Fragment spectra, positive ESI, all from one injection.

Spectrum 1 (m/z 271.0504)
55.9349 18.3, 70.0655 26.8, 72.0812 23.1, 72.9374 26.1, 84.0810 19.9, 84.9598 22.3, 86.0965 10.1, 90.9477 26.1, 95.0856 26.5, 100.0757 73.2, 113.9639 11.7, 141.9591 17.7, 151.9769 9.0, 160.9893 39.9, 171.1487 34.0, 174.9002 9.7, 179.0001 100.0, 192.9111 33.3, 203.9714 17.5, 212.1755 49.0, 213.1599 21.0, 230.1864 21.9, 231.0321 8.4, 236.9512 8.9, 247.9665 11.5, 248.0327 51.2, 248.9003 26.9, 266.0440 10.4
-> Probably not a sample metabolite as such: iron adduct ion, FeC10H17NO4+. Estimated probability 0.81. Retention 1.2 min.

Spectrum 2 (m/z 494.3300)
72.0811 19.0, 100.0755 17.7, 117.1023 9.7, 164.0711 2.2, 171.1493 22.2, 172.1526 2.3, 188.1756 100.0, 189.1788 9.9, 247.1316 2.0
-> Low-mass fragments fit 117.1023 C5H13N2O+, 72.0811 C4H10N+. Retention 1.2 min.

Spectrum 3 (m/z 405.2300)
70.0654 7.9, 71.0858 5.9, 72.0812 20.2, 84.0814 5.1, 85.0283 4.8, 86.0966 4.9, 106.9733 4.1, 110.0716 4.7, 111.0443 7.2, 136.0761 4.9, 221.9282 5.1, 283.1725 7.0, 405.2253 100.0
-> Low-mass fragments fit 136.0761 C8H10NO+, 86.0966 C5H12N+, 85.0283 C4H5O2+, 84.0814 C5H10N+, 72.0812 C4H10N+, 71.0858 C5H11+, 70.0654 C4H8N+. Often a marker: 136.0761 (tyrosine immonium), 86.0966 (leucine or isoleucine immonium), 84.0814 (lysine or pipecolate immonium); isomers are possible. Retention 1.2 min.

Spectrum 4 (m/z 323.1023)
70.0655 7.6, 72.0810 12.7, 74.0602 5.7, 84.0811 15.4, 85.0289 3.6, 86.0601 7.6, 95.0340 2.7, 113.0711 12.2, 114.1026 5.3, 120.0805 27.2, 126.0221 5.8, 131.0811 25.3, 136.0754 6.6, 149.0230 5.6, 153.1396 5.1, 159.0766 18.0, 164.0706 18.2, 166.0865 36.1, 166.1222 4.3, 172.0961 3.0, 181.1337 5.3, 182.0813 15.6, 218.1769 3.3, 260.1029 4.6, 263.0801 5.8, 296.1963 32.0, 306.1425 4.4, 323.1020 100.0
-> Mass differences fit C2H4O2 to 263.0801. Low-mass fragments fit 153.1396 C9H17N2+, 131.0811 C5H11N2O2+, 120.0805 C8H10N+, 113.0711 C5H9N2O+, 86.0601 C4H8NO+, 85.0289 C4H5O2+, 84.0811 C5H10N+, 74.0602 C3H8NO+, 72.0810 C4H10N+, 70.0655 C4H8N+. Often a marker: 120.0805 (phenylalanine immonium), 84.0811 (lysine or pipecolate immonium), 70.0655 (proline immonium); isomers are possible. Retention 1.2 min.

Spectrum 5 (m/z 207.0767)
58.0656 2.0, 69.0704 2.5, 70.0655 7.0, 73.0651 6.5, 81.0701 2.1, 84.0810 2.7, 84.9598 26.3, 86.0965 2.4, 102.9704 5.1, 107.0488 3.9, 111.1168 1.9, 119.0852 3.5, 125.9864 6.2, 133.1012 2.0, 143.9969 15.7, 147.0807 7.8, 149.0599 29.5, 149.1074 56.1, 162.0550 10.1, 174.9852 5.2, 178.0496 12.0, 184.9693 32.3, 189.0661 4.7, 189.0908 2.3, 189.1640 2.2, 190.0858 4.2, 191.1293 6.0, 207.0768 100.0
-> Probably not a sample metabolite as such: calcium adduct ion, CaC4H15N4O3+. Estimated probability 0.65. Retention 1.2 min.

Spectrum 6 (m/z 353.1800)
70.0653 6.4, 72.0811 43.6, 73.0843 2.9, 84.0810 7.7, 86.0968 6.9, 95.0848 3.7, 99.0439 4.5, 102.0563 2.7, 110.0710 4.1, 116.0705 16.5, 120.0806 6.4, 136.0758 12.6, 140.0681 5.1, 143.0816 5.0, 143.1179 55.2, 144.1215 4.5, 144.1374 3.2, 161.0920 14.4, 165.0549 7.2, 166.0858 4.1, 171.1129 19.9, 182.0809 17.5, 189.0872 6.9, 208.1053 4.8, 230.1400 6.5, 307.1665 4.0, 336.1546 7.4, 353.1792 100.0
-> C14H26N4NaO5+; most likely C14H26N4O5 as [M+Na]+. No structure assigned. Likely class: Polypeptides. Another ion of the same compound would help confirm this. Estimated probability 0.87. Retention 1.3 min.
Peak formulas, by exact mass: 70.0653: C4H8N+ | 72.0811: C4H10N+ | 84.0810: C5H10N+ | 86.0968: C5H12N+ | 95.0848: C7H11+ | 99.0439: C5H7O2+ | 110.0710: C5H8N3+ | 116.0705: C5H10NO2+ | 120.0806: C8H10N+ | 136.0758: C8H10NO+ | 140.0681: C5H11NNaO2+ | 143.0816: C6H11N2O2+ | 143.1179: C7H15N2O+ | 144.1374: C8H18NO+ | 161.0920: C6H13N2O3+ | 165.0549: C9H9O3+ | 166.0858: C9H12NO2+ | 171.1129: C8H15N2O2+ | 182.0809: C9H12NO3+ | 189.0872: C7H13N2O4+ | 208.1053: C8H15N3NaO2+ | 230.1400: C11H20NO4+ | 336.1546: C14H23N3NaO5+ loss of NH3 | 353.1792: C14H26N4NaO5+ (precursor)

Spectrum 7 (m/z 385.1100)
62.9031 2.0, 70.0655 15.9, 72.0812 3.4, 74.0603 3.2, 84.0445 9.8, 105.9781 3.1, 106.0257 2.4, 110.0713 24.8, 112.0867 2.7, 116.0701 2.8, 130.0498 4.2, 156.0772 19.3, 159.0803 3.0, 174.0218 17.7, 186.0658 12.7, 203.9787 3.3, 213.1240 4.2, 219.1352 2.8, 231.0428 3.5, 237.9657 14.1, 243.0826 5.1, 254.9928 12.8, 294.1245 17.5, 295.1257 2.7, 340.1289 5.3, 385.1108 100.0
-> Low-mass fragments fit 130.0498 C5H8NO3+, 116.0701 C5H10NO2+, 84.0445 C4H6NO+, 74.0603 C3H8NO+, 72.0812 C4H10N+, 70.0655 C4H8N+. Often a marker: 84.0445 (glutamate or glutamine fragment), 70.0655 (proline immonium); isomers are possible. Retention 1.3 min.

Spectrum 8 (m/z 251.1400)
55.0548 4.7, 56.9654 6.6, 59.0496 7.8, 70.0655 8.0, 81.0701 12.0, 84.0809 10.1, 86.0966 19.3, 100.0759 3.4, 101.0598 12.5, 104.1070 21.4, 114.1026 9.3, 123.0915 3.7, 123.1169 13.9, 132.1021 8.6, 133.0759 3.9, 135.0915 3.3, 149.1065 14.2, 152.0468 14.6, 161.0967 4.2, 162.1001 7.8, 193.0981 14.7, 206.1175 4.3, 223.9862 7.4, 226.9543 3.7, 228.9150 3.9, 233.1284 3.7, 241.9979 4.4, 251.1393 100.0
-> Ion formula probably C13H19N2O3+. Estimated probability 0.74. Retention 1.3 min.
Peak formulas, by exact mass: 55.0548: C4H7+ | 59.0496: C3H7O+ | 70.0655: C4H8N+ | 81.0701: C6H9+ | 84.0809: C5H10N+ | 86.0966: C5H12N+ | 100.0759: C5H10NO+ | 101.0598: C5H9O2+ | 104.1070: C5H14NO+ | 123.0915: C7H11N2+ | 123.1169: C9H15+ | 132.1021: C6H14NO2+ | 133.0759: C8H9N2+ | 135.0915: C8H11N2+ | 149.1065: C9H13N2+ | 152.0468: C8H8O3+• | 161.0967: C11H13O+ loss of C2H6N2O2 | 193.0981: C10H13N2O2+ loss of C3H6O | 206.1175: C12H16NO2+ loss of CH3NO | 233.1284: C13H17N2O2+ loss of H2O | 251.1393: C13H19N2O3+ (precursor)

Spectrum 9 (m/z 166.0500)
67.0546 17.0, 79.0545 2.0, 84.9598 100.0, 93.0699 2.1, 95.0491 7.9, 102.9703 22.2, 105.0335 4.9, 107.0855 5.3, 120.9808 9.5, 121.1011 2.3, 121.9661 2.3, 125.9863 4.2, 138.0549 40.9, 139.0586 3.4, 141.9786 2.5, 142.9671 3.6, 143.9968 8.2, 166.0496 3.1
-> Ion formula probably C8H8NO3+. The call may need more than this one scan. Some main peaks are unassigned, so the spectrum may be mixed. Retention 1.3 min.

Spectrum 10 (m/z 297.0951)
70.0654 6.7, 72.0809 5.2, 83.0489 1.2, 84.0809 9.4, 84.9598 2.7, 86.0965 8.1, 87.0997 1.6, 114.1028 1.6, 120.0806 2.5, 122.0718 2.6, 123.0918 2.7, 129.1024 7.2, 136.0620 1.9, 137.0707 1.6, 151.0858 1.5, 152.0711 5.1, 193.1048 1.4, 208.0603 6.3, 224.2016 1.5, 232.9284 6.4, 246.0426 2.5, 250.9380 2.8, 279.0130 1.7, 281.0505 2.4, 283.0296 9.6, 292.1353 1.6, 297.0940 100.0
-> Low-mass fragments fit 152.0711 C8H10NO2+, 123.0918 C7H11N2+, 120.0806 C8H10N+, 86.0965 C5H12N+, 84.0809 C5H10N+, 72.0809 C4H10N+, 70.0654 C4H8N+. Often a marker: 120.0806 (phenylalanine immonium), 86.0965 (leucine or isoleucine immonium), 84.0809 (lysine or pipecolate immonium); isomers are possible. Retention 1.3 min.

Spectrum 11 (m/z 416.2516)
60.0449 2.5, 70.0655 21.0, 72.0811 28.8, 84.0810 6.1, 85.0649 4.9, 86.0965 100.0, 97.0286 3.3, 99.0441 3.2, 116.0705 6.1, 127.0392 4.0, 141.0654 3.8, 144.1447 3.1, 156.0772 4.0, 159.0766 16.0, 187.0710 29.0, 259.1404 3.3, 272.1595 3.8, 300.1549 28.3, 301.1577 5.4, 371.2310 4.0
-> Ion formula probably C18H34N5O6+. Estimated probability 0.66. Retention 1.3 min.
Peak formulas, by exact mass: 70.0655: C4H8N+ | 72.0811: C4H10N+ | 84.0810: C5H10N+ | 85.0649: C5H9O+ | 86.0965: C5H12N+ | 116.0705: C5H10NO2+ | 127.0392: C6H7O3+ | 156.0772: C6H10N3O2+ | 159.0766: C6H11N2O3+ | 187.0710: C7H11N2O4+ | 300.1549: C13H22N3O5+ | 371.2310: C17H31N4O5+ loss of CH3NO

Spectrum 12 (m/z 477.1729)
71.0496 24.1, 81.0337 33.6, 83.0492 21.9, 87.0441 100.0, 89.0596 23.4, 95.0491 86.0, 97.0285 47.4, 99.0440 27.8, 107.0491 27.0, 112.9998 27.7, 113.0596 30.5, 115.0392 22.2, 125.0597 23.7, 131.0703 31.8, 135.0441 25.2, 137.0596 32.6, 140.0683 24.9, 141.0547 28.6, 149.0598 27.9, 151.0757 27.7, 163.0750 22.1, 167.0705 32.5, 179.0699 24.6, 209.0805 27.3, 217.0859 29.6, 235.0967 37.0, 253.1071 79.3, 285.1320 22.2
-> Low-mass fragments fit 115.0392 C5H7O3+, 89.0596 C4H9O2+, 87.0441 C4H7O2+, 71.0496 C4H7O+. Often a marker: 89.0596 (polyethylene glycol unit); isomers are possible. Tentative formulas, best first: C22H30NaO10+ 0.08. Retention 1.3 min.

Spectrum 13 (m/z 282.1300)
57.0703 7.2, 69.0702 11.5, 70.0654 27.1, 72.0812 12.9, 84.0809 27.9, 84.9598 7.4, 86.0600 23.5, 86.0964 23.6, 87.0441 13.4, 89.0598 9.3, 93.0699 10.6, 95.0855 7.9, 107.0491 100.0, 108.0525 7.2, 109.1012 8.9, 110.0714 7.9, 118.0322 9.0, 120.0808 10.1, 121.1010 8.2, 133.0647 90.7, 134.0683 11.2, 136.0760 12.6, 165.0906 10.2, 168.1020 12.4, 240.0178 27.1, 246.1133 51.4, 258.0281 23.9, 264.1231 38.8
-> Low-mass fragments fit 121.1010 C9H13+, 120.0808 C8H10N+, 109.1012 C8H13+, 95.0855 C7H11+, 93.0699 C7H9+, 89.0598 C4H9O2+, 87.0441 C4H7O2+, 86.0964 C5H12N+, 86.0600 C4H8NO+, 84.0809 C5H10N+, 72.0812 C4H10N+, 70.0654 C4H8N+, 69.0702 C5H9+, 57.0703 C4H9+. Often a marker: 86.0964 (leucine or isoleucine immonium), 84.0809 (lysine or pipecolate immonium), 70.0654 (proline immonium); isomers are possible. Retention 1.4 min.

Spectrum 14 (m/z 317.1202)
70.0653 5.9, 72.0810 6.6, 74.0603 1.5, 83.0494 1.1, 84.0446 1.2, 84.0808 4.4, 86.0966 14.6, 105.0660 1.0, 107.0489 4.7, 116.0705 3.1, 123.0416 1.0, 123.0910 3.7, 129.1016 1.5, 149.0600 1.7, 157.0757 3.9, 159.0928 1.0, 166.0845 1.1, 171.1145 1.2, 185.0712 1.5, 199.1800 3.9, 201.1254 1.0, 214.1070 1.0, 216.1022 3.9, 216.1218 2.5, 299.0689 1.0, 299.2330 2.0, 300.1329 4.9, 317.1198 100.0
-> Low-mass fragments fit 157.0757 C10H9N2+, 123.0910 C7H11N2+, 116.0705 C5H10NO2+, 86.0966 C5H12N+, 84.0808 C5H10N+, 84.0446 C4H6NO+, 74.0603 C3H8NO+, 72.0810 C4H10N+, 70.0653 C4H8N+. Often a marker: 86.0966 (leucine or isoleucine immonium), 84.0808 (lysine or pipecolate immonium), 70.0653 (proline immonium); isomers are possible. Retention 1.4 min.

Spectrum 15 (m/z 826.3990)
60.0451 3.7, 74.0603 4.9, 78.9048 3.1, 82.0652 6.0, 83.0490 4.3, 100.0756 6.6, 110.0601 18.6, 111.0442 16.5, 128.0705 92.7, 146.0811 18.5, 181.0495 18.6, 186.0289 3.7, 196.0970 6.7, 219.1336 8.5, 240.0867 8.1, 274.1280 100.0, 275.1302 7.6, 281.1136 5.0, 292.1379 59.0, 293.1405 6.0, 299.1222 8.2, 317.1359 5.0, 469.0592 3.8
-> Low-mass fragments fit 146.0811 C6H12NO3+, 82.0652 C5H8N+. Retention 1.4 min.

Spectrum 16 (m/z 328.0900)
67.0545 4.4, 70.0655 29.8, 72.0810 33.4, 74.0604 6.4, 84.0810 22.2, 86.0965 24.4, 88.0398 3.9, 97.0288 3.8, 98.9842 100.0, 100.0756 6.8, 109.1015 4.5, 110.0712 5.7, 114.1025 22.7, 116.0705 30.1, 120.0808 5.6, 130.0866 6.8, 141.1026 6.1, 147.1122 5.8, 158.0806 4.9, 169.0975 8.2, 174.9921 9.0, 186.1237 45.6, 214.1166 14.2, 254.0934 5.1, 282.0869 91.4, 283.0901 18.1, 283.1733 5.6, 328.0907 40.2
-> Low-mass fragments fit 147.1122 C6H15N2O2+, 141.1026 C7H13N2O+, 130.0866 C6H12NO2+, 120.0808 C8H10N+, 116.0705 C5H10NO2+, 86.0965 C5H12N+, 84.0810 C5H10N+, 74.0604 C3H8NO+, 72.0810 C4H10N+, 70.0655 C4H8N+. Often a marker: 86.0965 (leucine or isoleucine immonium), 84.0810 (lysine or pipecolate immonium), 70.0655 (proline immonium); isomers are possible. Retention 1.4 min.

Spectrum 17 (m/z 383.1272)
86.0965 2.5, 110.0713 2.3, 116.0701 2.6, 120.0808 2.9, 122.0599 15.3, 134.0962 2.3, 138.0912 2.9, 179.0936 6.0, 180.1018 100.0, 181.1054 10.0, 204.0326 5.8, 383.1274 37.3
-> Tentative formulas, best first: C17H23N2O6S+ 0.40. Retention 1.4 min.

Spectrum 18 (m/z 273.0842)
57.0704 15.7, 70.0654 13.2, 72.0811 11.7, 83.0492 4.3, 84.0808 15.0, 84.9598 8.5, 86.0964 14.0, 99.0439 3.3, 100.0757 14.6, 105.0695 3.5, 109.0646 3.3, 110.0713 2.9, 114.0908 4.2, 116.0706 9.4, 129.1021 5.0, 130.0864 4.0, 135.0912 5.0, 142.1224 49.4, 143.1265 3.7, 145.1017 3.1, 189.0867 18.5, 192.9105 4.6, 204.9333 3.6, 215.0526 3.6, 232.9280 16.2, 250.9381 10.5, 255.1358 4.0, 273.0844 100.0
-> Low-mass fragments fit 135.0912 C8H11N2+, 116.0706 C5H10NO2+, 105.0695 C8H9+, 86.0964 C5H12N+, 84.0808 C5H10N+, 72.0811 C4H10N+, 70.0654 C4H8N+, 57.0704 C4H9+. Often a marker: 86.0964 (leucine or isoleucine immonium), 84.0808 (lysine or pipecolate immonium), 70.0654 (proline immonium); isomers are possible. Retention 1.4 min.

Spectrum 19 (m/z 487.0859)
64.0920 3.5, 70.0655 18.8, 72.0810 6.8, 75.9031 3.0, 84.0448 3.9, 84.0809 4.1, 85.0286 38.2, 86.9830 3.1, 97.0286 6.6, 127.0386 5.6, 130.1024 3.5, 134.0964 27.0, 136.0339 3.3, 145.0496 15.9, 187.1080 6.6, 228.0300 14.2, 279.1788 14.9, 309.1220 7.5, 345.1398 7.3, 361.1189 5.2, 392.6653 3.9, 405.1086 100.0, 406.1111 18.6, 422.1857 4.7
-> Low-mass fragments fit 134.0964 C9H12N+, 85.0286 C4H5O2+, 72.0810 C4H10N+, 70.0655 C4H8N+. Often a marker: 70.0655 (proline immonium); isomers are possible. Retention 1.4 min.

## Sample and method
Species: Rattus norvegicus
Mass spectrometer: Q Exactive
Preparation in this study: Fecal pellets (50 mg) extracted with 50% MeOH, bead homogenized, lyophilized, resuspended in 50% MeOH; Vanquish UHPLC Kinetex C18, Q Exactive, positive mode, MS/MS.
Sample metadata: material: feces
Dataset: ONR RatStudy
Accession: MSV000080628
